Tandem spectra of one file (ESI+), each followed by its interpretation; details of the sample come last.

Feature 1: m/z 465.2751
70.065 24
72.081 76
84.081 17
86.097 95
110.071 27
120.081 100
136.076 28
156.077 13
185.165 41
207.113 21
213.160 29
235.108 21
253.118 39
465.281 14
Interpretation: Fragments with one fitting formula: 120.081 C8H10N+, 86.097 C5H12N+, 84.081 C5H10N+, 72.081 C4H10N+, 70.065 C4H8N+. Formula candidates: C28H37N2O4+ (score 0.37, explains 92%). tR 2.4 min.

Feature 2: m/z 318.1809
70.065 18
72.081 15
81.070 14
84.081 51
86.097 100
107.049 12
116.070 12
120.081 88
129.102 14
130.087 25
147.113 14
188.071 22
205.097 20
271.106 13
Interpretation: Likely formula C17H23N3O3 ([M+H]+, ion C17H24N3O3+). tR 2.4 min.
Peak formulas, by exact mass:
  70.065 = C4H8N+
  72.081 = C4H10N+
  81.070 = C6H9+
  84.081 = C5H10N+
  86.097 = C5H12N+
  107.049 = C7H7O+
  116.070 = C5H10NO2+
  120.081 = C8H10N+
  129.102 = C6H13N2O+
  130.087 = C6H12NO2+
  147.113 = C6H15N2O2+
  188.071 = C11H10NO2+
  205.097 = C11H13N2O2+
Candidates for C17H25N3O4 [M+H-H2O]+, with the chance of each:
  Leu-Gly-Phe, CC(C)CC(N)C(=O)NCC(=O)NC(Cc1ccccc1)C(=O)O, p=13%
  Gly-Leu-Phe, CC(C)CC(NC(=O)CN)C(=O)NC(Cc1ccccc1)C(=O)O, p=7%
  not listed, p=80%

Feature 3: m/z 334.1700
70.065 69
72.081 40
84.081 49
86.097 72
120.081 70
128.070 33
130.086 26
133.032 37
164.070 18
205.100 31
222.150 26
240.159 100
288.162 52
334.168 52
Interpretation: Fragments with one fitting formula: 120.081 C8H10N+, 86.097 C5H12N+, 84.081 C5H10N+, 72.081 C4H10N+, 70.065 C4H8N+. tR 2.4 min.

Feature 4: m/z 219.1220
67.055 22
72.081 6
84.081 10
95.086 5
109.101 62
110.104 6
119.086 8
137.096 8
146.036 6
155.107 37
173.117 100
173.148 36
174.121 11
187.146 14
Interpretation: Mass differences fit CH2O2 to 173.117, CH2O2 + H2O to 155.107. Fragments with one fitting formula: 119.086 C9H11+, 109.101 C8H13+, 95.086 C7H11+, 84.081 C5H10N+, 72.081 C4H10N+, 67.055 C5H7+. tR 2.5 min.

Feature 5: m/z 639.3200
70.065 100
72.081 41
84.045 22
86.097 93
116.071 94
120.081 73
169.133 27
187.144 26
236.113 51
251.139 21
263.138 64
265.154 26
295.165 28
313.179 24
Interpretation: Likely formula C30H46N4O11 ([M+H]+, ion C30H47N4O11+). Class: Carboxylic acids and derivatives. tR 2.5 min.
Peak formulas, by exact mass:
  70.065 = C4H8N+
  72.081 = C4H10N+
  84.045 = C4H6NO+
  86.097 = C5H12N+
  116.071 = C5H10NO2+
  120.081 = C8H10N+
  169.133 = C9H17N2O+
  187.144 = C9H19N2O2+
  236.113 = C9H18NO6+
  251.139 = C13H19N2O3+
  263.138 = C14H19N2O3+
  265.154 = C14H21N2O3+
  295.165 = C15H23N2O4+
  313.179 = C20H25O3+
Candidates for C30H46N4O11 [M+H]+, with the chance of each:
  CC(C)CC(NC(=O)C(NCC(=O)C(O)C(O)C(O)CO)C(C)O)C(=O)NC(Cc1ccccc1)C(=O)N1CCCC1C(=O)O (in silico), p=11%
  CCC(C)C(NC(=O)C(NCC(=O)C(O)C(O)C(O)CO)C(C)O)C(=O)NC(Cc1ccccc1)C(=O)N1CCCC1C(=O)O (in silico), p=10%
  not listed, p=79%

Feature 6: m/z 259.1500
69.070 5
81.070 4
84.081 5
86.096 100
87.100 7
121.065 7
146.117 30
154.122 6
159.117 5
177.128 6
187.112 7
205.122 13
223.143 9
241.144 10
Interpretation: Fragments with one fitting formula: 159.117 C12H15+, 69.070 C5H9+. tR 2.5 min.

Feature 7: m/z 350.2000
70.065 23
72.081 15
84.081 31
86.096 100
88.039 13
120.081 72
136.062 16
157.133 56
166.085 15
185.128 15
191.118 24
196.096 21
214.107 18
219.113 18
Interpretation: Fragments with one fitting formula: 120.081 C8H10N+, 88.039 C3H6NO2+, 86.096 C5H12N+, 84.081 C5H10N+, 72.081 C4H10N+, 70.065 C4H8N+. tR 2.5 min.

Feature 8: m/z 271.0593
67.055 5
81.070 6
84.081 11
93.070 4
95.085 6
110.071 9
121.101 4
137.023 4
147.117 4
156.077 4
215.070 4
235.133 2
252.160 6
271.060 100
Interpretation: Fragments with one fitting formula: 93.070 C7H9+, 84.081 C5H10N+, 81.070 C6H9+, 67.055 C5H7+. tR 2.8 min.

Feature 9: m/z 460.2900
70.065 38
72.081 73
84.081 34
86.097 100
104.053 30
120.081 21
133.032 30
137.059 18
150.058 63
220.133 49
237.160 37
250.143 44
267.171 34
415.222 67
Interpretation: Fragments with one fitting formula: 120.081 C8H10N+, 86.097 C5H12N+, 84.081 C5H10N+, 72.081 C4H10N+, 70.065 C4H8N+. tR 2.8 min.

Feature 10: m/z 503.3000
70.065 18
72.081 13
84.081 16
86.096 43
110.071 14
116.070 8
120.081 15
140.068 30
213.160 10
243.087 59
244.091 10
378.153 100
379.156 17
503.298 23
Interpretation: Fragments with one fitting formula: 120.081 C8H10N+, 116.070 C5H10NO2+, 86.096 C5H12N+, 84.081 C5H10N+, 72.081 C4H10N+, 70.065 C4H8N+. tR 2.8 min.

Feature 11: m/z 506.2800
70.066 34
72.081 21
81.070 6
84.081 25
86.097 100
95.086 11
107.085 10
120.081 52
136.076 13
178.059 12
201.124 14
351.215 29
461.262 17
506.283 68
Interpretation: Ion formula probably C24H41N3NaO7+. Another ion of the same compound would help confirm this. tR 2.9 min.
Peak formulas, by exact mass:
  70.066 = C4H8N+
  72.081 = C4H10N+
  81.070 = C6H9+
  84.081 = C5H10N+
  86.097 = C5H12N+
  95.086 = C7H11+
  107.085 = C8H11+
  120.081 = C8H10N+
  136.076 = C8H10NO+
  178.059 = C6H9N3NaO2+
  461.262 = C23H38N2NaO6+ (CH3NO lost)
  506.283 = C24H41N3NaO7+ precursor

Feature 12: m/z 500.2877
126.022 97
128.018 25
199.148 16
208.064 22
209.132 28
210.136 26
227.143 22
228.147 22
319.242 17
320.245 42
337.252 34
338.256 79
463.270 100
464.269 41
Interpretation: Mass differences fit 2 H2O to 464.269. tR 3.1 min.

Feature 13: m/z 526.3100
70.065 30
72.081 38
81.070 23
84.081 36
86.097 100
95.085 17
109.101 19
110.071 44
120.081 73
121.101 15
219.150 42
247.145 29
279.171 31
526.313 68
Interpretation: Fragments with one fitting formula: 120.081 C8H10N+, 109.101 C8H13+, 95.085 C7H11+, 86.097 C5H12N+, 84.081 C5H10N+, 81.070 C6H9+, 72.081 C4H10N+, 70.065 C4H8N+. Formula candidates: C26H44N3O8+ (score 0.20, explains 100%). tR 3.3 min.

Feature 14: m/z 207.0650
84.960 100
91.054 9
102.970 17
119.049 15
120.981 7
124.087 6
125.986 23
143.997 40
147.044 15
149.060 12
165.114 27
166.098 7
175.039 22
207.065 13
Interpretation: Reads as calcium adduct ion (CaC5H15N2O4+). tR 3.4 min.

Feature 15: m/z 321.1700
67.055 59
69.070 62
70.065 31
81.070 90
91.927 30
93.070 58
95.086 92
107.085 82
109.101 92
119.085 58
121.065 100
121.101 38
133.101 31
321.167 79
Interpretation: Fragments with one fitting formula: 133.101 C10H13+, 119.085 C9H11+, 109.101 C8H13+, 107.085 C8H11+, 95.086 C7H11+, 93.070 C7H9+, 81.070 C6H9+, 70.065 C4H8N+, 69.070 C5H9+, 67.055 C5H7+. tR 3.4 min.

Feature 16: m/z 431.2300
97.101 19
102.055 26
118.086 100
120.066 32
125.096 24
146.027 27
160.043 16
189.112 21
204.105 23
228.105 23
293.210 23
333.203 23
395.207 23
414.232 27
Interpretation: Fragments with one fitting formula: 120.066 C4H10NO3+, 118.086 C5H12NO2+, 102.055 C4H8NO2+, 97.101 C7H13+. tR 3.5 min.

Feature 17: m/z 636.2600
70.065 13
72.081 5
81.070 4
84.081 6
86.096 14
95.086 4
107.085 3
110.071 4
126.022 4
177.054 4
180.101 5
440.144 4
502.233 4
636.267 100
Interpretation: Fragments with one fitting formula: 107.085 C8H11+, 95.086 C7H11+, 86.096 C5H12N+, 84.081 C5H10N+, 81.070 C6H9+, 72.081 C4H10N+, 70.065 C4H8N+. tR 3.5 min.

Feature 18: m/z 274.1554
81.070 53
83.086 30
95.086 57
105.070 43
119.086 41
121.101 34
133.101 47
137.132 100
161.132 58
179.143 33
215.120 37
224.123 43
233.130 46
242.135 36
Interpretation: Fragments with one fitting formula: 161.132 C12H17+, 137.132 C10H17+, 133.101 C10H13+, 119.086 C9H11+, 105.070 C8H9+, 95.086 C7H11+, 83.086 C6H11+, 81.070 C6H9+. Formula candidates: C15H20N3O2+ (score 0.11, explains 72%). tR 3.9 min.

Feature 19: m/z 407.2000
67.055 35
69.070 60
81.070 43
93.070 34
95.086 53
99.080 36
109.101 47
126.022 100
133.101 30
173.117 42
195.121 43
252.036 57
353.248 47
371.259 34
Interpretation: Fragments with one fitting formula: 133.101 C10H13+, 109.101 C8H13+, 95.086 C7H11+, 93.070 C7H9+, 81.070 C6H9+, 69.070 C5H9+, 67.055 C5H7+. Formula candidates: C21H31N2O4S+ (score 0.15, explains 84%). tR 3.9 min.

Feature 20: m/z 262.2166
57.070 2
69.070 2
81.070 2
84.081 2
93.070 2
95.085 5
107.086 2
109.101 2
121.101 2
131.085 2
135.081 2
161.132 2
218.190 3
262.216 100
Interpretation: Ion formula probably C17H28NO+. tR 3.9 min.
Peak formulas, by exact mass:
  57.070 = C4H9+
  69.070 = C5H9+
  81.070 = C6H9+
  84.081 = C5H10N+
  93.070 = C7H9+
  95.085 = C7H11+
  107.086 = C8H11+
  109.101 = C8H13+
  131.085 = C10H11+
  135.081 = C9H11O+
  161.132 = C12H17+
  218.190 = C15H24N+ (C2H4O lost)
  262.216 = C17H28NO+ precursor

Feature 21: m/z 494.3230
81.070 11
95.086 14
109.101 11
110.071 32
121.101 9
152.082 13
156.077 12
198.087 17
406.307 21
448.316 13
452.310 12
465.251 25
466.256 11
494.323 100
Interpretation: Ion formula probably C31H44NO4+. Another ion of the same compound would help confirm this. tR 4.0 min.

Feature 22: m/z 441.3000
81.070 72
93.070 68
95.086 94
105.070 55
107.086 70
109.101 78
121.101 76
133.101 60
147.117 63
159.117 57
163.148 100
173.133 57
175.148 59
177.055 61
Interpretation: Fragments with one fitting formula: 173.133 C13H17+, 163.148 C12H19+, 159.117 C12H15+, 147.117 C11H15+, 133.101 C10H13+, 109.101 C8H13+, 107.086 C8H11+, 105.070 C8H9+, 95.086 C7H11+, 93.070 C7H9+, 81.070 C6H9+. tR 4.0 min.

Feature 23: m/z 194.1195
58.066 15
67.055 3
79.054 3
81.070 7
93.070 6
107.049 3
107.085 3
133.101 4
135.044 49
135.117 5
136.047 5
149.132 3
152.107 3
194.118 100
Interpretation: Fragments with one fitting formula: 133.101 C10H13+, 93.070 C7H9+, 81.070 C6H9+, 79.054 C6H7+, 67.055 C5H7+, 58.066 C3H8N+. tR 4.0 min.

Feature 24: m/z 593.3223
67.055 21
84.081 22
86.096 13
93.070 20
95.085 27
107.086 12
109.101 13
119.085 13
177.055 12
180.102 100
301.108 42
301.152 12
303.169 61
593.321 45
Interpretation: Fragments with one fitting formula: 119.085 C9H11+, 109.101 C8H13+, 107.086 C8H11+, 95.085 C7H11+, 93.070 C7H9+, 86.096 C5H12N+, 84.081 C5H10N+, 67.055 C5H7+. tR 4.1 min.

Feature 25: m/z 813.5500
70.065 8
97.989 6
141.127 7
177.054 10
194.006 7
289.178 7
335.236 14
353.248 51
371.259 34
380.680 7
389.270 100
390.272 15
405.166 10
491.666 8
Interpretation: Ion formula probably C48H77O10+. tR 4.3 min.
Peak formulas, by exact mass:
  141.127 = C9H17O+
  177.054 = C10H9O3+
  289.178 = C18H25O3+
  335.236 = C24H31O+
  353.248 = C24H33O2+
  371.259 = C24H35O3+
  389.270 = C24H37O4+

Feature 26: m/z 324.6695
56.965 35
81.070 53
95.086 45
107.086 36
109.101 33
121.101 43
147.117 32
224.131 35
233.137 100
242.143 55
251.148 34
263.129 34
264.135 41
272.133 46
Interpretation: Fragments with one fitting formula: 109.101 C8H13+, 107.086 C8H11+, 95.086 C7H11+, 81.070 C6H9+. tR 4.4 min.

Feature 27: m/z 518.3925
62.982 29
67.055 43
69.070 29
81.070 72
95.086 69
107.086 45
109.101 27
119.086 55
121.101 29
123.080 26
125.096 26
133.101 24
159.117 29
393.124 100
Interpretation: Fragments with one fitting formula: 159.117 C12H15+, 133.101 C10H13+, 119.086 C9H11+, 109.101 C8H13+, 107.086 C8H11+, 95.086 C7H11+, 81.070 C6H9+, 69.070 C5H9+, 67.055 C5H7+. tR 4.6 min.

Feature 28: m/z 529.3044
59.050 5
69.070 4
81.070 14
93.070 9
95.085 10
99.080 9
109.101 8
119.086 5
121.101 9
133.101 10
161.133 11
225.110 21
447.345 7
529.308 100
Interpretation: Fragments with one fitting formula: 161.133 C12H17+, 133.101 C10H13+, 119.086 C9H11+, 109.101 C8H13+, 95.085 C7H11+, 93.070 C7H9+, 81.070 C6H9+, 69.070 C5H9+, 59.050 C3H7O+. tR 4.6 min.

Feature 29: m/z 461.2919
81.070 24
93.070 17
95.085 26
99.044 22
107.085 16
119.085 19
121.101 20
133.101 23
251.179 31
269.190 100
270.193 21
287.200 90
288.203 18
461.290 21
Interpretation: Likely formula C27H40O6 ([M+H]+, ion C27H41O6+). Class: Steroids and steroid derivatives. tR 4.7 min.
Peak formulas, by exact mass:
  81.070 = C6H9+
  93.070 = C7H9+
  95.085 = C7H11+
  99.044 = C5H7O2+
  107.085 = C8H11+
  119.085 = C9H11+
  133.101 = C10H13+
  251.179 = C19H23+
  269.190 = C19H25O+
  287.200 = C19H27O2+
  461.290 = C27H41O6+ precursor

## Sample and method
Species: Mus musculus
Instrument: Q Exactive
Study design: Fecal metabolomics of mice subjected to sleep disruption compared with undisturbed controls. Mice on regular chow or high-fat diet were sampled before sleep disruption and 2 and 4 days after it began.
Preparation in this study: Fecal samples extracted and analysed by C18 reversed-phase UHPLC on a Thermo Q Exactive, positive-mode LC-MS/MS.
This injection: method: C18 RP UHPLC, Q Exactive, positive mode; treatment: control (no sleep disruption); medium: regular chow diet; material: feces; latitude and longitude as deposited: 42.06 N, 87.67 W; time: before sleep disruption; strain: C57BL/6N
Dataset: ONR MouseStudy
Accession: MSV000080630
